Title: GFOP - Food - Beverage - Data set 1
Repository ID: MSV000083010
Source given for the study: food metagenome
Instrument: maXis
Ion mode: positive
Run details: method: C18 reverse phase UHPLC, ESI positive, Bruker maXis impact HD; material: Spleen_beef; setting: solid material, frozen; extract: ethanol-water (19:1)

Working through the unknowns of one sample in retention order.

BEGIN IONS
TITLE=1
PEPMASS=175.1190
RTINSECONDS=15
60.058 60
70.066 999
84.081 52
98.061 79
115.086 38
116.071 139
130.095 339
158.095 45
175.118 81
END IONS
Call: Likely Arginine, NC(N)=NCCCC(N)C(=O)O (C6H14N4O2, [M+H]+).
Possible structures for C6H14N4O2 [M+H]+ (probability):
- Arginine, NC(N)=NCCCC(N)C(=O)O, p=85%
- something else, p=15%
Peak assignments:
- 175.118: C6H15N4O2+ precursor
- 116.071: C5H10NO2+ (loss of CH5N3)
- 98.061: C5H8NO+ (loss of CH7N3O)
- 84.081: C5H10N+ (loss of CH5N3O2)
- 70.066: C4H8N+ (loss of C2H7N3O2)

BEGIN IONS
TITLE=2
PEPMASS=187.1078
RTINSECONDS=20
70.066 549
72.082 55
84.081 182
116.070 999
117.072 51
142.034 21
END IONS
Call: [M+H]+ of C8H14N2O3; probably Alanyl-proline, CC(N)C(=O)N1CCCC1C(=O)O or a near isomer.
Possible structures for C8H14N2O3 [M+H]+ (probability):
- Alanyl-proline, CC(N)C(=O)N1CCCC1C(=O)O, p=78%
- something else, p=22%
Peak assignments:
- 116.070: C5H10NO2+ (loss of C3H5NO)
- 84.081: C5H10N+ (loss of C3H5NO3)
- 72.082: C4H10N+ (loss of C4H5NO3)
- 70.066: C4H8N+ (loss of C4H7NO3)

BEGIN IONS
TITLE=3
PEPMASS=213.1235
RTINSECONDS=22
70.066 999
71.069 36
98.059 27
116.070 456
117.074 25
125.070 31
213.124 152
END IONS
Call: [M+H]+ of C10H16N2O3; probably Pro-Pro, O=C(O)C1CCCN1C(=O)C1CCCN1 or a near isomer.
Possible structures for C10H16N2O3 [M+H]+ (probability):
- Pro-Pro, O=C(O)C1CCCN1C(=O)C1CCCN1, p=74%
- something else, p=26%
Peak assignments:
- 213.124: C10H17N2O3+ precursor
- 116.070: C5H10NO2+ (loss of C5H7NO)
- 70.066: C4H8N+ (loss of C6H9NO3)

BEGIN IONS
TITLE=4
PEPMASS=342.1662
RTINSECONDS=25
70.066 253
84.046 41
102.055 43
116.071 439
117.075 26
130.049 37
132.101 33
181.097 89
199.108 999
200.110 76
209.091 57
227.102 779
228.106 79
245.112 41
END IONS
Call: [M+H]+ of C15H23N3O6; probably Pro-Glu-Pro, O=C(O)CCC(NC(=O)C1CCCN1)C(=O)N1CCCC1C(=O)O or a near isomer.
Possible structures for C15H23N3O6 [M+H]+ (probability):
- Pro-Glu-Pro, O=C(O)CCC(NC(=O)C1CCCN1)C(=O)N1CCCC1C(=O)O, p=71%
- something else, p=29%
Peak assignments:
- 245.112: C10H17N2O5+ (loss of C5H7NO)
- 227.102: C10H15N2O4+ (loss of C5H9NO2)
- 209.091: C10H13N2O3+ (loss of C5H11NO3)
- 199.108: C9H15N2O3+ (loss of C6H9NO3)
- 181.097: C9H13N2O2+ (loss of C6H11NO4)
- 116.071: C5H10NO2+
- 102.055: C4H8NO2+
- 70.066: C4H8N+

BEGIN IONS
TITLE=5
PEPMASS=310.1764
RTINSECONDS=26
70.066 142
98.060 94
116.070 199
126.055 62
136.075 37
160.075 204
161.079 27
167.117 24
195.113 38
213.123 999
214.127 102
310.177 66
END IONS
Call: [M+H]+ of C15H23N3O4; probably Pro-Pro-Pro, O=C(O)C1CCCN1C(=O)C1CCCN1C(=O)C1CCCN1 or a near isomer. Likely class: Polypeptides.
Possible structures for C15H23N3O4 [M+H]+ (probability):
- Pro-Pro-Pro, O=C(O)C1CCCN1C(=O)C1CCCN1C(=O)C1CCCN1, p=75%
- something else, p=25%
Peak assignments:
- 310.177: C15H24N3O4+ precursor
- 213.123: C10H17N2O3+ (loss of C5H7NO)
- 160.075: C10H10NO+ (loss of C5H14N2O3)
- 126.055: C6H8NO2+ (loss of C9H16N2O2)
- 116.070: C5H10NO2+ (loss of C10H14N2O2)
- 98.060: C5H8NO+
- 70.066: C4H8N+

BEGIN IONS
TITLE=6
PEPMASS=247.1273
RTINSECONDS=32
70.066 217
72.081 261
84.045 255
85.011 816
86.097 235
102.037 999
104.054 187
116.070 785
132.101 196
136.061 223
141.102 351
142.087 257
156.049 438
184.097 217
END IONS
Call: Ion formula probably C10H19N2O5+. This scan alone may not settle the call.
Possible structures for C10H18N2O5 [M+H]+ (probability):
- 4-amino-5-[[(1S)-1-carboxybutyl]amino]-5-oxopentanoic acid, CCCC(NC(=O)C(N)CCC(=O)O)C(=O)O, p=4%
- 2-(2-aminopentanoylamino)pentanedioic acid, CCCC(N)C(=O)NC(CCC(=O)O)C(=O)O (in silico), p=4%
- Val-Glu, CC(C)C(N)C(=O)NC(CCC(=O)O)C(=O)O, p=3%
- something else, p=89%
Peak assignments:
- 184.097: C9H14NO3+ (loss of CH5NO2)
- 142.087: C7H12NO2+ (loss of C3H7NO3)
- 141.102: C7H13N2O+ (loss of C3H6O4)
- 136.061: C4H10NO4+ (loss of C6H9NO)
- 132.101: C6H14NO2+ (loss of C4H5NO3)
- 116.070: C5H10NO2+ (loss of C5H9NO3)
- 86.097: C5H12N+ (loss of C5H7NO5)
- 84.045: C4H6NO+ (loss of C6H13NO4)
- 72.081: C4H10N+ (loss of C6H9NO5)
- 70.066: C4H8N+ (loss of C6H11NO5)

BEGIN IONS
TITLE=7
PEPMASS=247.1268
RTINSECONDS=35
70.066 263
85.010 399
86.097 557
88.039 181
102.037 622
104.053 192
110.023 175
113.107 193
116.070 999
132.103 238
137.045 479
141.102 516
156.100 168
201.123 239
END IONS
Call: Ion formula probably C10H19N2O5+. This scan alone may not settle the call.
Peak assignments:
- 201.123: C9H17N2O3+ (loss of CH2O2)
- 156.100: C8H14NO2+ (loss of C2H5NO3)
- 141.102: C7H13N2O+ (loss of C3H6O4)
- 137.045: C4H9O5+ (loss of C6H10N2)
- 132.103: C6H14NO2+ (loss of C4H5NO3)
- 116.070: C5H10NO2+ (loss of C5H9NO3)
- 113.107: C6H13N2+ (loss of C4H6O5)
- 110.023: C5H4NO2+ (loss of C5H15NO3)
- 88.039: C3H6NO2+ (loss of C7H13NO3)
- 86.097: C5H12N+ (loss of C5H7NO5)
- 70.066: C4H8N+ (loss of C6H11NO5)

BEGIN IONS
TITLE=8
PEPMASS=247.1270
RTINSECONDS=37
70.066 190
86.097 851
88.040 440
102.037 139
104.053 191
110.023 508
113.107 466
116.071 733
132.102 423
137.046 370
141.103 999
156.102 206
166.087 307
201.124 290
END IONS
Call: [M+H]+ of C10H18N2O5; a weak lead is aspartylleucine, CC(C)CC(NC(=O)C(N)CC(=O)O)C(=O)O or something close to it.
Possible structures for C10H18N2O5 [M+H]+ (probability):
- aspartylleucine, CC(C)CC(NC(=O)C(N)CC(=O)O)C(=O)O, p=61%
- Asp-Ile, CCC(C)C(NC(=O)C(N)CC(=O)O)C(=O)O, p=8%
- something else, p=31%
Peak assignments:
- 201.124: C9H17N2O3+ (loss of CH2O2)
- 166.087: C9H12NO2+ (loss of CH7NO3)
- 156.102: C8H14NO2+ (loss of C2H5NO3)
- 141.103: C7H13N2O+ (loss of C3H6O4)
- 137.046: C4H9O5+ (loss of C6H10N2)
- 132.102: C6H14NO2+ (loss of C4H5NO3)
- 116.071: C5H10NO2+ (loss of C5H9NO3)
- 113.107: C6H13N2+ (loss of C4H6O5)
- 110.023: C5H4NO2+ (loss of C5H15NO3)
- 88.040: C3H6NO2+ (loss of C7H13NO3)
- 86.097: C5H12N+ (loss of C5H7NO5)
- 70.066: C4H8N+ (loss of C6H11NO5)
